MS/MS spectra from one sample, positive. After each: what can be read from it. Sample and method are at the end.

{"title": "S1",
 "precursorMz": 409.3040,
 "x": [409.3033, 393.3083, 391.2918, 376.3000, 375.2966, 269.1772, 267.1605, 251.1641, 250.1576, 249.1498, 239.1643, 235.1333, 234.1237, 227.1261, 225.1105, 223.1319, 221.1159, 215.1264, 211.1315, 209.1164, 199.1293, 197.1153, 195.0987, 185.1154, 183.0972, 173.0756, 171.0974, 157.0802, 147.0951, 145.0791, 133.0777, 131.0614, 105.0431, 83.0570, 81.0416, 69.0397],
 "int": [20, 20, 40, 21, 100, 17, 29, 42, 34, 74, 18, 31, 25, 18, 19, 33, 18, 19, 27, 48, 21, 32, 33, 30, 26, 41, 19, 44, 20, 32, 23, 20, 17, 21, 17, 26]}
Neutral losses: H2O to 391.2918. Elutes at 5.7 min.

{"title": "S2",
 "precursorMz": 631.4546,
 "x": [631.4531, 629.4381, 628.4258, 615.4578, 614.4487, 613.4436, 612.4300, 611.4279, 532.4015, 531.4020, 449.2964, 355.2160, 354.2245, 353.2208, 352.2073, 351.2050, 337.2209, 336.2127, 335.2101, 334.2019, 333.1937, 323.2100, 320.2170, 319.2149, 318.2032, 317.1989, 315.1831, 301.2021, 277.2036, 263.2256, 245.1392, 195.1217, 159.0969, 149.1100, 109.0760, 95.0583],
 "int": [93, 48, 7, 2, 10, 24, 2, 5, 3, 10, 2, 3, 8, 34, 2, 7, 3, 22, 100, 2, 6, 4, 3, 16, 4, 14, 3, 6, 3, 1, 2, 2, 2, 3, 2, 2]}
Tentative composition C36H64NaO7+. Elutes at 5.8 min.

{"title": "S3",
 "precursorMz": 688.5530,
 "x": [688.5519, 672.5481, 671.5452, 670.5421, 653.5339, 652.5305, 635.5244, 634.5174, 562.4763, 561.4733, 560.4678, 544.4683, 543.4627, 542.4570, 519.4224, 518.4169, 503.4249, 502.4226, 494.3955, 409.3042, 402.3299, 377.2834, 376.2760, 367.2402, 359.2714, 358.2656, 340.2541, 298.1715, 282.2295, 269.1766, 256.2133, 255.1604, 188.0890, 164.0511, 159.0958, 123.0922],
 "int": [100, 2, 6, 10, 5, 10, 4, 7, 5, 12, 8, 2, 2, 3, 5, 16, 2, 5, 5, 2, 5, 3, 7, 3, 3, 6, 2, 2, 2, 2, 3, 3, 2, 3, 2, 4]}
Neutral losses: H2O to 670.5421, 2 H2O to 652.5305, 3 H2O to 634.5174. By mass alone: 123.0922 C7H11N2+. Elutes at 5.8 min.

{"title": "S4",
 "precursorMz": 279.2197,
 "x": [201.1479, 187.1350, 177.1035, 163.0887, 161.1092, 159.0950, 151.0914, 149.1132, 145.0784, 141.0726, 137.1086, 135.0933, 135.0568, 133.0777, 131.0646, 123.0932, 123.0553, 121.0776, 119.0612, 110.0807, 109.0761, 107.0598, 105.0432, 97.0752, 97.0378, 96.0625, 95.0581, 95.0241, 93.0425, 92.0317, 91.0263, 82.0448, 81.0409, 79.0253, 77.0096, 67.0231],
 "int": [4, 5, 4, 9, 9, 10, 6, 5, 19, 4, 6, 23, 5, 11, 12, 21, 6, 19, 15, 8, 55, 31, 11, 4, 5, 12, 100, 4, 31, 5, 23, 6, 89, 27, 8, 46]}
By mass alone: 123.0553 C6H7N2O+, 109.0761 C6H9N2+. Elutes at 5.8 min.

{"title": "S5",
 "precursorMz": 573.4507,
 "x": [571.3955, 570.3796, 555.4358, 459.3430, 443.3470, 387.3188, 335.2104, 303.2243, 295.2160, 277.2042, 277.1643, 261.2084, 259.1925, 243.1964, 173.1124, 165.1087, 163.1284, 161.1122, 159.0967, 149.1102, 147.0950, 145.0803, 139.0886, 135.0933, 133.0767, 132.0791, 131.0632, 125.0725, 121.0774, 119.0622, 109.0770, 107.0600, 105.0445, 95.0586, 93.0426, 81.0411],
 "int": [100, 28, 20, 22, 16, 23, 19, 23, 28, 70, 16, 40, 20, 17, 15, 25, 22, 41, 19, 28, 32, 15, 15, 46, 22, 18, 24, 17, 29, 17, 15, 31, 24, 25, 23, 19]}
By mass alone: 107.0600 C6H7N2+, 105.0445 C6H5N2+. Elutes at 5.8 min.

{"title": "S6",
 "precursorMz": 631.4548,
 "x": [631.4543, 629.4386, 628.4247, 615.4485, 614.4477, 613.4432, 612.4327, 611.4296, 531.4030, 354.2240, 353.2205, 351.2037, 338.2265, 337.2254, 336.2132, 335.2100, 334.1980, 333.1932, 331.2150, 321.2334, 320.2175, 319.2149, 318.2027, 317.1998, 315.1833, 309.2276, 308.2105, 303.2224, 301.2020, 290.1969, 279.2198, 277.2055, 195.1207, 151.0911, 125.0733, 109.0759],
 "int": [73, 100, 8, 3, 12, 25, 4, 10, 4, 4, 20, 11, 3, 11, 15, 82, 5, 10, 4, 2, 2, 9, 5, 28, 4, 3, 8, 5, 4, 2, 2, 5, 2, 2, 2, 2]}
Tentative composition C36H64NaO7+. Elutes at 5.8 min.

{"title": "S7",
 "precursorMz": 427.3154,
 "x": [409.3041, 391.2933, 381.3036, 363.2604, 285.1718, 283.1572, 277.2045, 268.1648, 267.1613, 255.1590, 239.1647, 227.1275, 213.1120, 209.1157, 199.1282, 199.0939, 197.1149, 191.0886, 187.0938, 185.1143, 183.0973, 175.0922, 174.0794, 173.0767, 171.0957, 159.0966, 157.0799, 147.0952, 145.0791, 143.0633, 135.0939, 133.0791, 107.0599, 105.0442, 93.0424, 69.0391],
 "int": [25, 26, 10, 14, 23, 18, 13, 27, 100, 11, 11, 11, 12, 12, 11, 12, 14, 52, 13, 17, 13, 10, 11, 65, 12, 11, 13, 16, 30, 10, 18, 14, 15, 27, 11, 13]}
Neutral losses: H2O to 409.3041, 2 H2O to 391.2933. By mass alone: 107.0599 C6H7N2+, 105.0442 C6H5N2+. Elutes at 5.8 min.

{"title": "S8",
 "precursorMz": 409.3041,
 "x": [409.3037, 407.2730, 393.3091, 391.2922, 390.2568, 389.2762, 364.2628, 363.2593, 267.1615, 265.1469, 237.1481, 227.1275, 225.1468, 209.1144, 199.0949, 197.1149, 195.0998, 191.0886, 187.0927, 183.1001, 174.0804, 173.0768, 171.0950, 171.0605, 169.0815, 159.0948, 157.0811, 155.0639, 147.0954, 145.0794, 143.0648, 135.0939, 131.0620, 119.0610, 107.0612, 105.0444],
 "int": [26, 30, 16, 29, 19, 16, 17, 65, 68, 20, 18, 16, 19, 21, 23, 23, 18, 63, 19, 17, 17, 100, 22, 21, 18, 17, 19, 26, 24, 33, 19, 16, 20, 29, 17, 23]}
Neutral losses: H2O to 391.2922. By mass alone: 105.0444 C6H5N2+. Elutes at 5.8 min.

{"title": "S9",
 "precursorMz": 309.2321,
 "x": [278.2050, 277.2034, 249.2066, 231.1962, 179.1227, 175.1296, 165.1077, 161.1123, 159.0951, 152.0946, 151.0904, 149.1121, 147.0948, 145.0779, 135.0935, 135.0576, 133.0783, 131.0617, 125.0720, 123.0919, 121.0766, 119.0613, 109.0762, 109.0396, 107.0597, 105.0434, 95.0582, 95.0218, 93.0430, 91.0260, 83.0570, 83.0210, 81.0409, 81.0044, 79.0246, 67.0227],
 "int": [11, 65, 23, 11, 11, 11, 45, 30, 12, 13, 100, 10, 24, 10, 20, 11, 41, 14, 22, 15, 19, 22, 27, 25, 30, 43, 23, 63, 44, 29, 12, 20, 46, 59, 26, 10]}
By mass alone: 123.0919 C7H11N2+, 109.0762 C6H9N2+, 109.0396 C5H5N2O+, 107.0597 C6H7N2+. Elutes at 5.9 min.

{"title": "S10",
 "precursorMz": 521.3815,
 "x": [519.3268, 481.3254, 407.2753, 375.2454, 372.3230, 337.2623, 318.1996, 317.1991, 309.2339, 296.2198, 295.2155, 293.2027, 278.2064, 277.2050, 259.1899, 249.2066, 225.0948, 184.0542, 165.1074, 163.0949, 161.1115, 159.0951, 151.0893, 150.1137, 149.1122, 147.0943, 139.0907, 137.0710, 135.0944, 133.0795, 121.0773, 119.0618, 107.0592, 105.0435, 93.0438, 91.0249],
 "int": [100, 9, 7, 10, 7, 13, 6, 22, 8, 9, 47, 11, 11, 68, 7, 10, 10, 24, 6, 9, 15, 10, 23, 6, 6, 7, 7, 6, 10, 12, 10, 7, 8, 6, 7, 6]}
By mass alone: 137.0710 C7H9N2O+, 93.0438 C5H5N2+. Elutes at 5.9 min.

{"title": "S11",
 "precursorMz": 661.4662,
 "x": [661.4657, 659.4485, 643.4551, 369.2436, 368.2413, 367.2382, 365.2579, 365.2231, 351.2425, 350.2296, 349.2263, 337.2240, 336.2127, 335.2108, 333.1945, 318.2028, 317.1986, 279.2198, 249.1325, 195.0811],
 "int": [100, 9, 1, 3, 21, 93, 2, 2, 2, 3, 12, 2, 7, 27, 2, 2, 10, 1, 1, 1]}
Not annotated. Elutes at 5.9 min.

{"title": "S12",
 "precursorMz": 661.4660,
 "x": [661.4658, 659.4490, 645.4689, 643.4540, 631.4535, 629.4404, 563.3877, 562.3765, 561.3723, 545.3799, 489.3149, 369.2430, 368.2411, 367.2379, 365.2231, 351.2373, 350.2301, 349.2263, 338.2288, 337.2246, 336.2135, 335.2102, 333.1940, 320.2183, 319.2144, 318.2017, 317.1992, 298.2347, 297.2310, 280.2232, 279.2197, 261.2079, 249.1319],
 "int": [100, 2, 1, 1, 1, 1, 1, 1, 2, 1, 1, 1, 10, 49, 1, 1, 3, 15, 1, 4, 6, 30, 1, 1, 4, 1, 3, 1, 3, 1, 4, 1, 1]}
Unassigned. Elutes at 5.9 min.

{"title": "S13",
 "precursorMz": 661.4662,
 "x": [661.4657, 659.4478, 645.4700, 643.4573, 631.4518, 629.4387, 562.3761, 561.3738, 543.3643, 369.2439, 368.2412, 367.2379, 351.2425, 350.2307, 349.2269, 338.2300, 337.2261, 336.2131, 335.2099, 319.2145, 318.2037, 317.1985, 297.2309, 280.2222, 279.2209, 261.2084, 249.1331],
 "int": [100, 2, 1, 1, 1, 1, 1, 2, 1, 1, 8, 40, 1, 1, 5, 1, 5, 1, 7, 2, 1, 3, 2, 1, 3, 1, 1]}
Unassigned. Elutes at 5.9 min.

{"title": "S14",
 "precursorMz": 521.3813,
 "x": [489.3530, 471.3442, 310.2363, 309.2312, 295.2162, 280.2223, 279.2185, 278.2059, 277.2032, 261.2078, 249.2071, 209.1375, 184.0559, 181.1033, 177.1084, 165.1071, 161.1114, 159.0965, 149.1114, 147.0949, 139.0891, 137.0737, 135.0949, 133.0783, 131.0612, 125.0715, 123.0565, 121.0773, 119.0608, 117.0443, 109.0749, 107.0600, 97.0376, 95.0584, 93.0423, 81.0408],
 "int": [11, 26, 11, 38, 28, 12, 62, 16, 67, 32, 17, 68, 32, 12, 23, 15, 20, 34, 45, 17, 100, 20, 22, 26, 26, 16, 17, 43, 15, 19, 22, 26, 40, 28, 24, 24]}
Neutral losses: CH4O to 489.3530. By mass alone: 125.0715 C6H9N2O+, 119.0608 C7H7N2+, 117.0443 C7H5N2+, 107.0600 C6H7N2+. Elutes at 5.9 min.

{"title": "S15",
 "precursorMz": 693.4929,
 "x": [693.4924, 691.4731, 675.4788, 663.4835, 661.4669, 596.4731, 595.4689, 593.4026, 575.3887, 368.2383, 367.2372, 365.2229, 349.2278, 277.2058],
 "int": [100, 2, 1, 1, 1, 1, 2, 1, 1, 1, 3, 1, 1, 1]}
Neutral losses: H2O to 675.4788, CH4O to 661.4669. Elutes at 5.9 min.

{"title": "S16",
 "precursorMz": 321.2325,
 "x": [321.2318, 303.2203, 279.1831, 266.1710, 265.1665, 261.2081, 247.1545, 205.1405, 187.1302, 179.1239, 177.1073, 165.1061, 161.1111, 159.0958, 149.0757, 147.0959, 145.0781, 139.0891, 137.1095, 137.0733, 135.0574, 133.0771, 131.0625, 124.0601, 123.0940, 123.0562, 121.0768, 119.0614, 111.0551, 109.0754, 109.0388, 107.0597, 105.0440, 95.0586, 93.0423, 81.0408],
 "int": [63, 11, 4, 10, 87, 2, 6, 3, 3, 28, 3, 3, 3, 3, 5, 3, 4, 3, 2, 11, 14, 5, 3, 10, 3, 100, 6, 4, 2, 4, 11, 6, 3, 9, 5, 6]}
Neutral losses: H2O to 303.2203. By mass alone: 109.0388 C5H5N2O+, 107.0597 C6H7N2+. Candidate ion formulas, none certain: C15H34N2O3P+ (score 0.32, explains 69%). Elutes at 5.9 min.

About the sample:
Organism: Polyporus leptocephalus
Instrument: impact HD
Extract: methanol
Setting: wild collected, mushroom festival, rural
Material: mushroom fruiting body tissue
Project: Mount Pisgah Mushrooms 2019 Samples
